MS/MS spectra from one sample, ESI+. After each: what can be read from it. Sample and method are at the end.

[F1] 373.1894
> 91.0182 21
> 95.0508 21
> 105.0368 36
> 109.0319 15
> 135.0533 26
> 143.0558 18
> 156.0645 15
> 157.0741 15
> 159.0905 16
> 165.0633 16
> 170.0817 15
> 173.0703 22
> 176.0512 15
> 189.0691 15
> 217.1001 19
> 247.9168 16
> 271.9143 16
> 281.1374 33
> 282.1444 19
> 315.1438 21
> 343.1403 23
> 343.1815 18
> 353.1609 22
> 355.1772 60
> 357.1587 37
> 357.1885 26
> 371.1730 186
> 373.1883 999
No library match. Formula: undetermined. Losses from the precursor: H2O to 355.1772. By mass alone: 170.0817 C8H12NO3+. Elutes at 2.9 min.

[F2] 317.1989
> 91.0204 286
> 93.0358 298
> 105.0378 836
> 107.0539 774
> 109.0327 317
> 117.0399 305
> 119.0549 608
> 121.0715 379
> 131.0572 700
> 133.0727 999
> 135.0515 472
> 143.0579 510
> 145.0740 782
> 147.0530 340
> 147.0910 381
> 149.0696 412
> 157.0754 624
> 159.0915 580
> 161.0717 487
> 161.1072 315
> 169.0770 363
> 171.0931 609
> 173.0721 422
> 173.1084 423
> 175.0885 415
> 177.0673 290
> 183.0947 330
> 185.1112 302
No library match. Formula: undetermined. By mass alone: 161.1072 C10H13N2+. Elutes at 3.0 min.

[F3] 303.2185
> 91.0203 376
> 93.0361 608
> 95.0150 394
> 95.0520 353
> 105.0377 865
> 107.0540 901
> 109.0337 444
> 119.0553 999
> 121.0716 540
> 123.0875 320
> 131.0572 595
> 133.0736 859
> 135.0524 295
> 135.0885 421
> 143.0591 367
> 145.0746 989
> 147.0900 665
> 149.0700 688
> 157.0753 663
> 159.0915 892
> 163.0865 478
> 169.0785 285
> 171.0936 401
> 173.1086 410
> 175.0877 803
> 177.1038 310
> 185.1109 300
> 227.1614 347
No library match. Formula: undetermined. Elutes at 3.0 min.

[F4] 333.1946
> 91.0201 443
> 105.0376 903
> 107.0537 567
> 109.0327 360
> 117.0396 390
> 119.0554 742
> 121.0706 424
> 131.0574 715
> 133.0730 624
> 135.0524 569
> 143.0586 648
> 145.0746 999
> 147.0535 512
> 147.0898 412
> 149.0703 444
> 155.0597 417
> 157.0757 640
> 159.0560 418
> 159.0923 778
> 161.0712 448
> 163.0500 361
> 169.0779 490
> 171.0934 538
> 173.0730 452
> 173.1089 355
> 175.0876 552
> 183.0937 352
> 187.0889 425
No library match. Formula: undetermined. By mass alone: 157.0757 C10H9N2+. Elutes at 3.0 min.

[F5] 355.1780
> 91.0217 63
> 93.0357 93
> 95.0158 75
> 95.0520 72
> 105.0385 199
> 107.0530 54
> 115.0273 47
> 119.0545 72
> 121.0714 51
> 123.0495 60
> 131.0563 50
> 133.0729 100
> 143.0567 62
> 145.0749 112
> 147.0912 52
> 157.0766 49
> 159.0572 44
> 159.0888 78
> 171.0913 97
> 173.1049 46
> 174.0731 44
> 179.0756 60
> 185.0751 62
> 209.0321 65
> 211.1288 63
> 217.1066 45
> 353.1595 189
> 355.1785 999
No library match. Formula: undetermined. By mass alone: 171.0913 C11H11N2+, 157.0766 C10H9N2+. Elutes at 3.0 min.

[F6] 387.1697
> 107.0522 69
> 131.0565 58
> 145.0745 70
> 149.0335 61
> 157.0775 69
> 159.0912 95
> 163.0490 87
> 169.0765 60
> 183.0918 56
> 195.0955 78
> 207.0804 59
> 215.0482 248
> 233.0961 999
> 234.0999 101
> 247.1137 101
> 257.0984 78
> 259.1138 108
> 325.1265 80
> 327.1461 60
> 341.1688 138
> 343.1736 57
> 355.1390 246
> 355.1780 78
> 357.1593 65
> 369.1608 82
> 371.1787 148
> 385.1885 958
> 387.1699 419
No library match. Formula: undetermined. By mass alone: 169.0765 C11H9N2+. Elutes at 3.0 min.

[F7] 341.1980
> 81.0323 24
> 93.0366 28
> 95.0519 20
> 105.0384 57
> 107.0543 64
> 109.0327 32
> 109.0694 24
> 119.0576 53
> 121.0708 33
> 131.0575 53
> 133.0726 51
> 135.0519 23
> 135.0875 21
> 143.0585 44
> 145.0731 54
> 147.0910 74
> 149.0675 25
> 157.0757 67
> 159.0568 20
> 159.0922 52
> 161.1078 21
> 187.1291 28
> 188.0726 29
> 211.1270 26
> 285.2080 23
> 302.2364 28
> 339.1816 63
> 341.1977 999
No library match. Formula: undetermined. By mass alone: 161.1078 C10H13N2+, 157.0757 C10H9N2+. Elutes at 3.0 min.

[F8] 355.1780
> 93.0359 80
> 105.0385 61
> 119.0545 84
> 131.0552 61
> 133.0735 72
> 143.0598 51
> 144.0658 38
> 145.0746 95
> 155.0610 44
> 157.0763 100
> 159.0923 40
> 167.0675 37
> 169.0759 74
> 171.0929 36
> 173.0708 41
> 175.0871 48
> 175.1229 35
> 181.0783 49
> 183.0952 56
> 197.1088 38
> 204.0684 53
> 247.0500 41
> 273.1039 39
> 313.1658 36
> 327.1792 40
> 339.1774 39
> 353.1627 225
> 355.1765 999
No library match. Formula: undetermined. Losses from the precursor: C2H2O to 313.1658. By mass alone: 157.0763 C10H9N2+, 144.0658 C6H10NO3+, 143.0598 C9H7N2+. Elutes at 3.0 min.

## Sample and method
Organism or sample type: Sarcophyton glaucum
Instrument: maXis
Preparation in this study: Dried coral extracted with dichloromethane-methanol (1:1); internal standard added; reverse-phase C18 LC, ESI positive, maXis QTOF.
Run details: extract: dichloromethane-methanol (1:1); material: soft coral tissue, dried; genotype: clade D; latitude and longitude as deposited: 7.83 N, 134.52 E; method: C18 reverse phase, ESI positive, maXis
Dataset: Sarcophyton coral samples from Palau
Accession: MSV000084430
